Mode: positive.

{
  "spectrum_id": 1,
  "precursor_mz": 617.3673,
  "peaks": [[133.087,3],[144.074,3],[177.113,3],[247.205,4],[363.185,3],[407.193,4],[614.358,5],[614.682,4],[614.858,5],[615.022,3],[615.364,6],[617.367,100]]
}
Ion formula probably C33H54NaO9+. Another ion of the same compound would help confirm this. Observed at 8.0 min.

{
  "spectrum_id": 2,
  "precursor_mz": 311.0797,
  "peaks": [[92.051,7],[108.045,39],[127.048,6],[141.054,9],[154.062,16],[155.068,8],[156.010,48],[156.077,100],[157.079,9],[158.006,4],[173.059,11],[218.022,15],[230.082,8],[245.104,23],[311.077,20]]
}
[M+H]+ of C12H14N4O4S, probably Sulfadimethoxine, COc1cc(NS(=O)(=O)c2ccc(N)cc2)nc(OC)n1. Class: Benzene and substituted derivatives. Observed at 4.3 min.
Assigned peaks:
  92.051: C6H6N+ (*c1ccc(N)cc1)
  108.045: C6H6NO+
  141.054: C7H9O3+
  154.062: C6H8N3O2+ (*Nc1cc(OC)nc(OC)n1)
  156.010: C6H6NO2S+ (*S(=O)(=O)c1ccc(N)cc1)
  156.077: C6H10N3O2+ (*Nc1cc(OC)nc(OC)n1)
  218.022: C6H8N3O4S+ (*S(=O)(=O)Nc1cc(OC)nc(OC)n1)
  245.104: C12H13N4O2+
Possible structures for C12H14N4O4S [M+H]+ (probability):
  0.79 Sulfadimethoxine, COc1cc(NS(=O)(=O)c2ccc(N)cc2)nc(OC)n1
  0.09 sulphamoprine, COc1cc(OC)nc(NS(=O)(=O)c2ccc(N)cc2)n1
  0.05 Sulfadoxine, COc1ncnc(NS(=O)(=O)c2ccc(N)cc2)c1OC
  0.07 other

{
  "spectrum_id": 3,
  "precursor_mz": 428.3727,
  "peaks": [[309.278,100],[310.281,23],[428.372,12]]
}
[M]+ of C25H50NO4; a weak lead is CCCCCCCCC=CCCCCCCCC(=O)OCC[N+](C)(CCO)CCO or something close to it. Observed at 8.1 min.
Assigned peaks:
  309.278: C20H37O2+
  428.372: C25H50NO4+ (precursor)
Possible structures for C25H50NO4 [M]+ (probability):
  0.59 CCCCCCCCC=CCCCCCCCC(=O)OCC[N+](C)(CCO)CCO
  0.41 other

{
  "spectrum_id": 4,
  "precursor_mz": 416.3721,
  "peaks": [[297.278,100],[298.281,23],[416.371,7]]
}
Ion formula probably C24H50NO4+. Observed at 8.3 min.
Assigned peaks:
  297.278: C19H37O2+
  416.371: C24H50NO4+ (precursor)
Possible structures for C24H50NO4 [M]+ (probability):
  0.11 CCCCCCCCCCCCCCCCC(=O)OCC[N+](C)(CCO)CCO (in silico)
  0.89 other

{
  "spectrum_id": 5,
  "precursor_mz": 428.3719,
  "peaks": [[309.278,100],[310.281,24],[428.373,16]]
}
[M]+ of C25H50NO4; a weak lead is CCCCCCCCC=CCCCCCCCC(=O)OCC[N+](C)(CCO)CCO or something close to it. Observed at 8.1 min.
Assigned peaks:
  309.278: C20H37O2+
  428.373: C25H50NO4+ (precursor)
Possible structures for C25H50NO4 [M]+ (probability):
  0.59 CCCCCCCCC=CCCCCCCCC(=O)OCC[N+](C)(CCO)CCO
  0.41 other

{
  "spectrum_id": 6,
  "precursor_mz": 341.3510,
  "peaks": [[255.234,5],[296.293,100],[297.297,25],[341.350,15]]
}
Likely N-[3-(dimethylamino)propyl]hexadecanamide, CCCCCCCCCCCCCCCC(=O)NCCCN(C)C or a close isomer (C21H44N2O, [M+H]+). Class: Fatty Acyls. Observed at 7.7 min.
Assigned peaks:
  296.293: C19H38NO+
  341.350: C21H45N2O+ (precursor)
Possible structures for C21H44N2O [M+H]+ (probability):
  0.74 N-[3-(dimethylamino)propyl]hexadecanamide, CCCCCCCCCCCCCCCC(=O)NCCCN(C)C
  0.26 other

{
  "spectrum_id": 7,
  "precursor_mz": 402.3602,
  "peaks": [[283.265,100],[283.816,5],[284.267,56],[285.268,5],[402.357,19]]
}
Likely 2-hexadecanoyloxyethyl-bis(2-hydroxyethyl)-methylazanium, CCCCCCCCCCCCCCCC(=O)OCC[N+](C)(CCO)CCO or a close isomer (C23H48NO4, [M]+). Observed at 7.9 min.
Assigned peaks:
  283.265: C18H35O2+
  402.357: C23H48NO4+ (precursor)
Possible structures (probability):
  0.70 2-hexadecanoyloxyethyl-bis(2-hydroxyethyl)-methylazanium, CCCCCCCCCCCCCCCC(=O)OCC[N+](C)(CCO)CCO as [M]+
  0.03 2-[2-[2-(methylamino)ethoxy]ethoxy]ethyl hexadecanoate, CCCCCCCCCCCCCCCC(=O)OCCOCCOCCNC as [M+H]+
  0.27 other

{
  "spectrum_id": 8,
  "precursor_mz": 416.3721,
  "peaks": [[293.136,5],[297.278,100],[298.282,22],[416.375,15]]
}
The ion is C24H50NO4+. This scan alone may not settle the call. Observed at 8.3 min.
Assigned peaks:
  297.278: C19H37O2+
  416.375: C24H50NO4+ (precursor)

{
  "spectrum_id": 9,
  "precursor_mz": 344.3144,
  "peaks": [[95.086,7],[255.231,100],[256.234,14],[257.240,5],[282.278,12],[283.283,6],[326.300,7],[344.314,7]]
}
Likely formula C20H42NO3 ([M]+, ion C20H42NO3+). Observed at 7.4 min.
Assigned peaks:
  95.086: C7H11+
  255.231: C16H31O2+
  282.278: C18H36NO+
  344.314: C20H42NO3+ (precursor)
Possible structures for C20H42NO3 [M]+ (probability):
  0.13 CCCCCCCCCCCCCC(=O)OCC[N+](C)(C)CCO (in silico)
  0.87 other

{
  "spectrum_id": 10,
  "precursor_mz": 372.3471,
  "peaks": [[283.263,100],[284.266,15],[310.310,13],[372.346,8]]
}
Likely formula C22H45NO3 ([M+H]+, ion C22H46NO3+). Observed at 8.1 min.
Assigned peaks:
  283.263: C18H35O2+
  310.310: C20H40NO+
  372.346: C22H46NO3+ (precursor)
Possible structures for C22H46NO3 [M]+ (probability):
  0.11 2-hexadecanoyloxyethyl-(2-hydroxyethyl)-dimethylazanium, CCCCCCCCCCCCCCCC(=O)OCC[N+](C)(C)CCO
  0.89 other

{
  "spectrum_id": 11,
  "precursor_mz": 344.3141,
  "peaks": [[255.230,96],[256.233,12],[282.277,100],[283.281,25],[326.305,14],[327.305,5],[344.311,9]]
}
Ion formula probably C20H42NO3+. Observed at 7.4 min.
Assigned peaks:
  255.230: C16H31O2+
  282.277: C18H36NO+
  326.305: C20H40NO2+

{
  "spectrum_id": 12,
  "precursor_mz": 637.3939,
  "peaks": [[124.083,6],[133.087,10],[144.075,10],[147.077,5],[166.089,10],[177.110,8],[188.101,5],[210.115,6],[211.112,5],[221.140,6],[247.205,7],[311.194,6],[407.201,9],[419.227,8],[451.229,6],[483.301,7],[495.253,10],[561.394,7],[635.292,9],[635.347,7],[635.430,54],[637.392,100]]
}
Ion formula probably C30H62KO11+. Another ion of the same compound would help confirm this. Observed at 7.8 min.

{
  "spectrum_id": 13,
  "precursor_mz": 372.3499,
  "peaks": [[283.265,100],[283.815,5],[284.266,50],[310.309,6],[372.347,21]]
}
[M]+ of C22H46NO3; a weak lead is 2-hexadecanoyloxyethyl-(2-hydroxyethyl)-dimethylazanium, CCCCCCCCCCCCCCCC(=O)OCC[N+](C)(C)CCO or something close to it. Class: Organonitrogen compounds. Observed at 8.1 min.
Assigned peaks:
  283.265: C18H35O2+
  310.309: C20H40NO+
  372.347: C22H46NO3+ (precursor)
Possible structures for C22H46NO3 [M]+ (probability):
  0.63 2-hexadecanoyloxyethyl-(2-hydroxyethyl)-dimethylazanium, CCCCCCCCCCCCCCCC(=O)OCC[N+](C)(C)CCO
  0.37 other

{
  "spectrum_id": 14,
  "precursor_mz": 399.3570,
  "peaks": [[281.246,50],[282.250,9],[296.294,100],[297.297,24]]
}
Likely pendecamaine, CCCCCCCCCCCCCCCC(=O)NCCC[N+](C)(C)CC(=O)[O-] or a close isomer (C23H46N2O3, [M+H]+). Observed at 7.6 min.
Assigned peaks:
  281.246: C18H33O2+
  296.294: C19H38NO+
Possible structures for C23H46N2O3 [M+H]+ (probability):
  0.78 pendecamaine, CCCCCCCCCCCCCCCC(=O)NCCC[N+](C)(C)CC(=O)[O-]
  0.22 other

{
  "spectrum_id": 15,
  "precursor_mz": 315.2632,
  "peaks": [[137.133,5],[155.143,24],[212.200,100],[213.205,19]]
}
[M+H]+ of C17H34N2O3; best candidate, uncertain: 2-[3-(decanoylamino)propyl-dimethylazaniumyl]acetate, CCCCCCCCCC(=O)NCCC[N+](C)(C)CC(=O)[O-]. Observed at 5.1 min.
Assigned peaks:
  137.133: C10H17+
  155.143: C10H19O+
  212.200: C13H26NO+
Possible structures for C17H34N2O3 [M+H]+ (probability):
  0.54 2-[3-(decanoylamino)propyl-dimethylazaniumyl]acetate, CCCCCCCCCC(=O)NCCC[N+](C)(C)CC(=O)[O-]
  0.46 other

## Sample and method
Study organism: Homo sapiens
MS platform: maXis
Health: no asthma
Material: child mattress dust
Title: Mattress Dust
Repository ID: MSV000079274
